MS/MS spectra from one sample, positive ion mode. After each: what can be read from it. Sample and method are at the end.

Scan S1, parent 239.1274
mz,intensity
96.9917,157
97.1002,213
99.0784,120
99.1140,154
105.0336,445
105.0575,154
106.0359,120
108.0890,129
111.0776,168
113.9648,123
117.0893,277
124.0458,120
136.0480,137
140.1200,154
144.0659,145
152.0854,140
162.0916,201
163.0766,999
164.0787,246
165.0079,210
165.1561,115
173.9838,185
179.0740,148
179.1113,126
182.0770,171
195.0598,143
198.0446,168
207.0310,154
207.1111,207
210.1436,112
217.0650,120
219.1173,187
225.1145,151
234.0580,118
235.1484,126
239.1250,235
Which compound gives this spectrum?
The ion is C13H19O4+. A better scan would help confirm this. Some main peaks are unassigned, so the spectrum may be mixed. RT = 290 s

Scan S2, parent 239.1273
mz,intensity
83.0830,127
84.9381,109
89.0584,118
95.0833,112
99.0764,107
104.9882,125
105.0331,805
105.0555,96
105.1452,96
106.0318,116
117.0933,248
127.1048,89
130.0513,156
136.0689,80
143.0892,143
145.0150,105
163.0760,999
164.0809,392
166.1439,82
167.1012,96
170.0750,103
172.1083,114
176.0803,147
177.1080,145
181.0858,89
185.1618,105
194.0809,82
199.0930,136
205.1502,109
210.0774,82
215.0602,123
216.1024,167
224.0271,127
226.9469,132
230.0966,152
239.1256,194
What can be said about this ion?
The ion is C13H19O4+. A better scan would help confirm this. Some main peaks are unassigned, so the spectrum may be mixed. RT = 296 s

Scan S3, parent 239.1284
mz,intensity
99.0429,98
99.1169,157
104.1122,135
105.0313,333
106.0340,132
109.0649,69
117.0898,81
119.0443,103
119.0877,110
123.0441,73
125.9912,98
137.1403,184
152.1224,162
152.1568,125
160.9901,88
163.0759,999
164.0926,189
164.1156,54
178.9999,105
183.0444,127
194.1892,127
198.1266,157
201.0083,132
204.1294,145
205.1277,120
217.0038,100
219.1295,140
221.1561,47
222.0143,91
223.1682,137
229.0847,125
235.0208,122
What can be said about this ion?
Ion formula probably C13H19O4+. Some main peaks are unassigned, so the spectrum may be mixed. RT = 308 s

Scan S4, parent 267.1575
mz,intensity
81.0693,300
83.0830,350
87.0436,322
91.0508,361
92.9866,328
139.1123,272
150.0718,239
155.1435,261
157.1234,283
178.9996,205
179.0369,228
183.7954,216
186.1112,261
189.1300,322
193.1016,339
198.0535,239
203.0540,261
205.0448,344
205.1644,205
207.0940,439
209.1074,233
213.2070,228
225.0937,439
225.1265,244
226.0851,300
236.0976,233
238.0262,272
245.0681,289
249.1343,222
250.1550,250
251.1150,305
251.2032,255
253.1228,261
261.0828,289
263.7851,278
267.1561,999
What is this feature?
Small ions: 157.1234 C9H17O2+, 87.0436 C4H7O2+. RT = 296 s

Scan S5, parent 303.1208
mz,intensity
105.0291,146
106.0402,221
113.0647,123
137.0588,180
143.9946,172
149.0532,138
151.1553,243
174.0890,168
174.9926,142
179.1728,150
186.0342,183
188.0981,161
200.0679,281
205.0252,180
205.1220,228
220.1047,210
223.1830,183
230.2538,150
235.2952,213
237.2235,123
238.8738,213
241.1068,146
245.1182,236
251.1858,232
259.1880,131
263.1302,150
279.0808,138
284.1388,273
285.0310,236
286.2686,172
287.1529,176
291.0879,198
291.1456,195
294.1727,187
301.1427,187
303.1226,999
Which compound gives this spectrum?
Ion formula probably C15H20NaO5+. This ion alone may not settle the call. Some main peaks are unassigned, so the spectrum may be mixed. RT = 307 s

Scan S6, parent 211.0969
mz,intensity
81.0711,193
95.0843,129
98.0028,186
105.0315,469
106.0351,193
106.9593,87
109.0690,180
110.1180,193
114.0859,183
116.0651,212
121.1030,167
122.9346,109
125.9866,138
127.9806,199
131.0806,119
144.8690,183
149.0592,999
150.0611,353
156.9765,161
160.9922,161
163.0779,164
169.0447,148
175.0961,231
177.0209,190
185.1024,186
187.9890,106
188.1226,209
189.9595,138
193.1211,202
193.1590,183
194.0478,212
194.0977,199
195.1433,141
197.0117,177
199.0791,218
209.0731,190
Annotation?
Ion formula probably C11H15O4+. Some main peaks are unassigned, so the spectrum may be mixed. RT = 302 s

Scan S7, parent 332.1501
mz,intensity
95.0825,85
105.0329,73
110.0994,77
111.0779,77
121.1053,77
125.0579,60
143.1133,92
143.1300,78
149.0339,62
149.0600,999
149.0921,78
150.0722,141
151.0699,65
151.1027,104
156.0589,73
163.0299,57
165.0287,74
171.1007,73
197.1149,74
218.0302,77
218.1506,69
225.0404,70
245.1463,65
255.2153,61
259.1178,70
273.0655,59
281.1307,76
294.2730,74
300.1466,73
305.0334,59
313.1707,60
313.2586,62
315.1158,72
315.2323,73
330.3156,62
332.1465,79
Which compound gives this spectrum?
Ion formula probably C18H22NO5+. RT = 311 s

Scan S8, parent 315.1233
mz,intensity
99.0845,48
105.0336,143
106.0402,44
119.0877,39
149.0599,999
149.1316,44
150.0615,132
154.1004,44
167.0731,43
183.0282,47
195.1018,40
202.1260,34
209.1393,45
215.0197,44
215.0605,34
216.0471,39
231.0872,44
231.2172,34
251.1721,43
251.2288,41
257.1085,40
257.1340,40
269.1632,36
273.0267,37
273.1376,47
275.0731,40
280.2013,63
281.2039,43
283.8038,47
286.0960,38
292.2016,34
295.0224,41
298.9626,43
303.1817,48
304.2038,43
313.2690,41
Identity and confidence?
C18H19O5+; most likely C18H18O5 as [M+H]+. No structure assigned. RT = 289 s.
Structure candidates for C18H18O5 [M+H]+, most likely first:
43% Diethylene glycol dibenzoate, O=C(OCCOCCOC(=O)c1ccccc1)c1ccccc1
57% other

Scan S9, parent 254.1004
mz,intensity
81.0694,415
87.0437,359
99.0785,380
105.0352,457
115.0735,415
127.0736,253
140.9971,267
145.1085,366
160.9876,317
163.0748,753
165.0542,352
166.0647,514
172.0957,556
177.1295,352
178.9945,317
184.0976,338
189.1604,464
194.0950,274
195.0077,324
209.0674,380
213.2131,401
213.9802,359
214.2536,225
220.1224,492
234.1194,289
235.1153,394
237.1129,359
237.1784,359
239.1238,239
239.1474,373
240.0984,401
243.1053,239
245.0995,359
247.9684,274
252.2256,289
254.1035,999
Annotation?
Candidate ion formulas, none certain: C12H16NO5+ (42% of fragment height). Small ions: 87.0437 C4H7O2+. RT = 308 s

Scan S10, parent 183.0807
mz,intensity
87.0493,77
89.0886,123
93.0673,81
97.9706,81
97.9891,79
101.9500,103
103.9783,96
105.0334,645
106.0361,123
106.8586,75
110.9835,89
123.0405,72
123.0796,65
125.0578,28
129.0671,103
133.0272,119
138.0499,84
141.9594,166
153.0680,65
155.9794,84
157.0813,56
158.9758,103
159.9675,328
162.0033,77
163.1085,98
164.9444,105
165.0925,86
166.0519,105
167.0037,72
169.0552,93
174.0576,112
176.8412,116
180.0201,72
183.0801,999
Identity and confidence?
Ion formula probably C13H11O+. RT = 308 s

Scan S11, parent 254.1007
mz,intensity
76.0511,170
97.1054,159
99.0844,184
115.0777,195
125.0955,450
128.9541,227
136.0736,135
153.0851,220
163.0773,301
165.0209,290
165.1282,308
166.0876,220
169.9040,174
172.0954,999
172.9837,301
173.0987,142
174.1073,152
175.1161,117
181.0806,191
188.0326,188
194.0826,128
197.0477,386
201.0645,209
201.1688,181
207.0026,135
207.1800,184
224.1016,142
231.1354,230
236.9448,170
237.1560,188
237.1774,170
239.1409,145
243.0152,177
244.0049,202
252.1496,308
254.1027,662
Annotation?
Candidate ion formulas, none certain: C12H16NO5+ (36% of fragment height). RT = 300 s

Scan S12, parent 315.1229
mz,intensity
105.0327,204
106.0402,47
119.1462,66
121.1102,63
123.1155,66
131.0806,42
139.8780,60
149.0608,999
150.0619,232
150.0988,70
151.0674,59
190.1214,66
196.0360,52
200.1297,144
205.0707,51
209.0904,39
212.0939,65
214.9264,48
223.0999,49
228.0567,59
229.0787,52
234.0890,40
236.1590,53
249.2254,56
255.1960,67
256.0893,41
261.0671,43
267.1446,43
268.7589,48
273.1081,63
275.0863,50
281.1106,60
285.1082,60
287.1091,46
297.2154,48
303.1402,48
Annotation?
Tentatively Diethylene glycol dibenzoate, O=C(OCCOCCOC(=O)c1ccccc1)c1ccccc1 (C18H18O5, [M+H]+). RT = 287 s.
Structure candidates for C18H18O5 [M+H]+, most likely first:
60% Diethylene glycol dibenzoate, O=C(OCCOCCOC(=O)c1ccccc1)c1ccccc1
40% other

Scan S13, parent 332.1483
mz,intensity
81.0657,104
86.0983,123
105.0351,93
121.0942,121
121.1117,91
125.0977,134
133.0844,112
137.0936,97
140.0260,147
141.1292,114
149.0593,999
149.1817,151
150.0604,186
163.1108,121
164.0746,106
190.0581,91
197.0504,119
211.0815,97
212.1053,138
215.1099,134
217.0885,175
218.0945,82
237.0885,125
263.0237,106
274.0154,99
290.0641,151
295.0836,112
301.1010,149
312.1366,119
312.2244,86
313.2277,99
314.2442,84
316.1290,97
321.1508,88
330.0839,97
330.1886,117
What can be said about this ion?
Ion formula probably C18H22NO5+. A better scan would help confirm this. RT = 305 s

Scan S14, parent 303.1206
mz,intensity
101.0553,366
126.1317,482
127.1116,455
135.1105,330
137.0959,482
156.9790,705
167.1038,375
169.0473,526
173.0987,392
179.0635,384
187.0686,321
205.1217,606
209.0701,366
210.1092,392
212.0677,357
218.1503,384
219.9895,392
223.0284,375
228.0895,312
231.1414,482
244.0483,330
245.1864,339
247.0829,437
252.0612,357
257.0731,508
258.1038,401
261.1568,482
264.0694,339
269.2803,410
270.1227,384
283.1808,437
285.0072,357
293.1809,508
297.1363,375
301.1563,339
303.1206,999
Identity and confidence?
Ion formula probably C15H20NaO5+. This ion alone may not settle the call. Some main peaks are unassigned, so the spectrum may be mixed. RT = 314 s

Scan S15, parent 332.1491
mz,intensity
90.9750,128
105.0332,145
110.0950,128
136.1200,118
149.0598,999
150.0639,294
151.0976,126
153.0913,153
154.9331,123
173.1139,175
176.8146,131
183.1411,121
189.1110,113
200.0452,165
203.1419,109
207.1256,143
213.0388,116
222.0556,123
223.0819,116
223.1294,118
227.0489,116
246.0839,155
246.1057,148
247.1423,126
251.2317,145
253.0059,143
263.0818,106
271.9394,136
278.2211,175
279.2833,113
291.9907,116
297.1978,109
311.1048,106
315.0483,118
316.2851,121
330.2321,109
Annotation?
Ion formula probably C18H22NO5+. A better scan would help confirm this. Some main peaks are unassigned, so the spectrum may be mixed. RT = 306 s

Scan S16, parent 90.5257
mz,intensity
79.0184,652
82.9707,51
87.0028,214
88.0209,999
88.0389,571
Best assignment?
Unknown. RT = 301 s

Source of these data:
Source: Homo sapiens
Instrument: maXis (Bruker Daltonics maXis series)
Preparation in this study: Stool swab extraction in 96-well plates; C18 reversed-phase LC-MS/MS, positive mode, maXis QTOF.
Sample metadata: material: human stool
Title: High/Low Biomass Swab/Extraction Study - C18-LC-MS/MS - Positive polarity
